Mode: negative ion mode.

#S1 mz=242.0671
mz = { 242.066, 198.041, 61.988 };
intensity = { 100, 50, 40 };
Ion formula C10H12NO6-; adduct and structure open.
Peak formulas, by exact mass: 198.041 C8H8NO5- loss of C2H4O; 242.066 C10H12NO6- (precursor)

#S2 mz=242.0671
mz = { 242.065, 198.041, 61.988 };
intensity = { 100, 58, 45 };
Ion formula C10H12NO6-; adduct and structure open.
Peak formulas, by exact mass: 198.041 C8H8NO5- loss of C2H4O; 242.065 C10H12NO6- (precursor)

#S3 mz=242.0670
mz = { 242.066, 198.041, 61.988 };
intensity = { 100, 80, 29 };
Ion formula C10H12NO6-; adduct and structure open.
Peak formulas, by exact mass: 198.041 C8H8NO5- loss of C2H4O; 242.066 C10H12NO6- (precursor)

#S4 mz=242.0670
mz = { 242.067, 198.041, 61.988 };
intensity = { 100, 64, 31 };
Ion formula C10H12NO6-; adduct and structure open.
Peak formulas, by exact mass: 198.041 C8H8NO5- loss of C2H4O; 242.067 C10H12NO6- (precursor)

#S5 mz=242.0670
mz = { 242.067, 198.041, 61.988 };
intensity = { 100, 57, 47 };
Ion formula C10H12NO6-; adduct and structure open.
Peak formulas, by exact mass: 198.041 C8H8NO5- loss of C2H4O; 242.067 C10H12NO6- (precursor)

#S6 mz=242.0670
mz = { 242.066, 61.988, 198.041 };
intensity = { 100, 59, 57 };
Ion formula C10H12NO6-; adduct and structure open.
Peak formulas, by exact mass: 198.041 C8H8NO5- loss of C2H4O; 242.066 C10H12NO6- (precursor)

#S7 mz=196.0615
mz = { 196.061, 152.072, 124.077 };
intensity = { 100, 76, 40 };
Ion C9H10NO4-, likely [M-H]- of C9H11NO4; structure open.
Peak formulas, by exact mass: 124.077 C7H10NO- loss of C2O3; 152.072 C8H10NO2- loss of CO2; 196.061 C9H10NO4- (precursor)

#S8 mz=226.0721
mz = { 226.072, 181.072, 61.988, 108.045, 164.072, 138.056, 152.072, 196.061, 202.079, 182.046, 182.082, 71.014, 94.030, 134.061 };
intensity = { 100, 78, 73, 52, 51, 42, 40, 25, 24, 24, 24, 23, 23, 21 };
Ion formula C10H12NO5-; adduct and structure open.
Peak formulas, by exact mass: 71.014 C3H3O2-; 94.030 C5H4NO-; 108.045 C6H6NO-; 134.061 C8H8NO- loss of C2H4O4; 138.056 C7H8NO2- loss of C3H4O3; 152.072 C8H10NO2- loss of C2H2O3; 164.072 C9H10NO2- loss of CH2O3; 182.046 C8H8NO4- loss of C2H4O; 182.082 C9H12NO3- loss of CO2; 196.061 C9H10NO4- loss of CH2O; 226.072 C10H12NO5- (precursor)

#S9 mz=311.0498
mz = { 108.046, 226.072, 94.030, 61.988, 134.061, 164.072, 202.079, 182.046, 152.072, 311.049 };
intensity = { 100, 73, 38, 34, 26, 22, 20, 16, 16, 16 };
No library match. No confident formula. Low-mass fragments fit 108.046 C6H6NO-, 94.030 C5H4NO-.

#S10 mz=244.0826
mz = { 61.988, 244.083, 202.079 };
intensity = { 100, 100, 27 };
Ion formula C10H14NO6-; adduct and structure open.

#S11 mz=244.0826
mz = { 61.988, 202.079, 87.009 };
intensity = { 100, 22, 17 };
Ion formula C10H14NO6-; adduct and structure open.
Peak formulas, by exact mass: 87.009 C3H3O3-

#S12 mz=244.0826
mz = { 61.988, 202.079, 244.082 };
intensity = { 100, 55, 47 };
Ion formula C10H14NO6-; adduct and structure open.

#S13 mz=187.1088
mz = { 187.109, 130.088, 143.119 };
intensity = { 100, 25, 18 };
Tentatively Gly-Leu, CC(C)CC(NC(=O)CN)C(=O)O or a related isomer (C8H16N2O3, [M-H]-). Class: Carboxylic acids and derivatives. A better scan would help confirm this.
Possible structures for C8H16N2O3 [M-H]- (probability): Gly-Leu, CC(C)CC(NC(=O)CN)C(=O)O (55%); Gly-Ile, CCC(C)C(NC(=O)CN)C(=O)O (8%); none of these (37%)
Peak formulas, by exact mass: 130.088 C6H12NO2- loss of C2H3NO; 143.119 C7H15N2O- loss of CO2; 187.109 C8H15N2O3- (precursor)

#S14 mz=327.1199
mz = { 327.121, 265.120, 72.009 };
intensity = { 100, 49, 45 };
Ion formula probably C14H19N2O7-.
Peak formulas, by exact mass: 72.009 C2H2NO2-; 265.120 C13H17N2O4- loss of CH2O3; 327.121 C14H19N2O7- (precursor)

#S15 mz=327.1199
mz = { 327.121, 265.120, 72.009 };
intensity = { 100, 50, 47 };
Ion formula probably C14H19N2O7-.
Peak formulas, by exact mass: 72.009 C2H2NO2-; 265.120 C13H17N2O4- loss of CH2O3; 327.121 C14H19N2O7- (precursor)

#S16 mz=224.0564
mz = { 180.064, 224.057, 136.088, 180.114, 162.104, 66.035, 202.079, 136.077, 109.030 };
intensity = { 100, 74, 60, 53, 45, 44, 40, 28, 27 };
Ion C10H10NO5-, likely [M-H]- of C10H11NO5; structure open.

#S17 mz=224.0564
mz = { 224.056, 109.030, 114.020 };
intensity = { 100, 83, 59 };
Ion formula C10H10NO5-; adduct and structure open. Class: Carboxylic acids and derivatives.
Peak formulas, by exact mass: 109.030 C6H5O2-; 114.020 C4H4NO3-; 224.056 C10H10NO5- (precursor)

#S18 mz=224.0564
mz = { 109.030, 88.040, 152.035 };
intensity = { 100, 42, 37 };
[M-H]- of C10H11NO5; best candidate, uncertain: Peniginseng B, O=C(O)CCNC(=O)c1ccc(O)c(O)c1.
Possible structures for C10H11NO5 [M-H]- (probability): Peniginseng B, O=C(O)CCNC(=O)c1ccc(O)c(O)c1 (65%); none of these (35%)
Peak formulas, by exact mass: 88.040 C3H6NO2-; 109.030 C6H5O2-; 152.035 C7H6NO3- loss of C3H4O2

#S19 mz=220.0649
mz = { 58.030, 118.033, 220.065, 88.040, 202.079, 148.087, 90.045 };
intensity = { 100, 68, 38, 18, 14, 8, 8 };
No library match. Tentative formulas, best first: C8H14NO4S- (71% of fragment height). Top candidate: [M-H]- of C8H15NO4S. If C8H14NO4S-: assigned ions: 118.033 C4H8NOS-, 88.040 C3H6NO2-, 58.030 C2H4NO-.

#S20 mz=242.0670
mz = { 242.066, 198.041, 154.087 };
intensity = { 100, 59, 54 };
Ion C10H12NO6-, likely [M-H]- of C10H13NO6; structure open.
Peak formulas, by exact mass: 154.087 C8H12NO2- loss of C2O4; 198.041 C8H8NO5- loss of C2H4O; 242.066 C10H12NO6- (precursor)

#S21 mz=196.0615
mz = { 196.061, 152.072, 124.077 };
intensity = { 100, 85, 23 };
Ion C9H10NO4-, likely [M-H]- of C9H11NO4; structure open.
Peak formulas, by exact mass: 124.077 C7H10NO- loss of C2O3; 152.072 C8H10NO2- loss of CO2; 196.061 C9H10NO4- (precursor)

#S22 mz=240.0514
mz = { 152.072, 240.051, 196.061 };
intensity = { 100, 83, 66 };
Ion C10H10NO6-, likely [M-H]- of C10H11NO6; structure open.
Peak formulas, by exact mass: 152.072 C8H10NO2- loss of C2O4; 196.061 C9H10NO4- loss of CO2; 240.051 C10H10NO6- (precursor)

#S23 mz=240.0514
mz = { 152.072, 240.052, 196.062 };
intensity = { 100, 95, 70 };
Ion C10H10NO6-, likely [M-H]- of C10H11NO6; structure open.
Peak formulas, by exact mass: 152.072 C8H10NO2- loss of C2O4; 196.062 C9H10NO4- loss of CO2; 240.052 C10H10NO6- (precursor)

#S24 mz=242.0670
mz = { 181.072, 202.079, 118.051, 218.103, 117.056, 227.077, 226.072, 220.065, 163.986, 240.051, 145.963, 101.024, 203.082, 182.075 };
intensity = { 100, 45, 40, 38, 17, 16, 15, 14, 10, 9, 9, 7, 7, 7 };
Ion formula C10H12NO6-; adduct and structure open. A better scan would help confirm this. Some main peaks are unassigned, so the spectrum may be mixed.

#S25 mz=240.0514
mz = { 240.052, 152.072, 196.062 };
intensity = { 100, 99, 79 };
Ion C10H10NO6-, likely [M-H]- of C10H11NO6; structure open.
Peak formulas, by exact mass: 152.072 C8H10NO2- loss of C2O4; 196.062 C9H10NO4- loss of CO2; 240.052 C10H10NO6- (precursor)

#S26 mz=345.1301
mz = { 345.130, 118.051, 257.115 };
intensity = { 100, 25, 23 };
Ion C14H21N2O8-, likely [M-H]- of C14H22N2O8; structure open. Class: Carboxylic acids and derivatives. A better scan would help confirm this.
Possible structures for C14H22N2O8 [M-H]- (probability): COC1C(=NCC(=O)O)CC(O)(CO)CC1=NC(C(=O)O)C(C)O (16%); none of these (84%)
Peak formulas, by exact mass: 118.051 C4H8NO3-; 257.115 C11H17N2O5- loss of C3H4O3; 345.130 C14H21N2O8- (precursor)

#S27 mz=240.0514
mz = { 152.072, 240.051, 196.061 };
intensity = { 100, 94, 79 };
Ion C10H10NO6-, likely [M-H]- of C10H11NO6; structure open.
Peak formulas, by exact mass: 152.072 C8H10NO2- loss of C2O4; 196.061 C9H10NO4- loss of CO2; 240.051 C10H10NO6- (precursor)

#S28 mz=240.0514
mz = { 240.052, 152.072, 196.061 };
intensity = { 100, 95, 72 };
Ion C10H10NO6-, likely [M-H]- of C10H11NO6; structure open.
Peak formulas, by exact mass: 152.072 C8H10NO2- loss of C2O4; 196.061 C9H10NO4- loss of CO2; 240.052 C10H10NO6- (precursor)

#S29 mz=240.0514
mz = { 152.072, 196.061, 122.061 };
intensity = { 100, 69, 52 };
Ion C10H10NO6-, likely [M-H]- of C10H11NO6; structure open.
Peak formulas, by exact mass: 122.061 C7H8NO-; 152.072 C8H10NO2- loss of C2O4; 196.061 C9H10NO4- loss of CO2
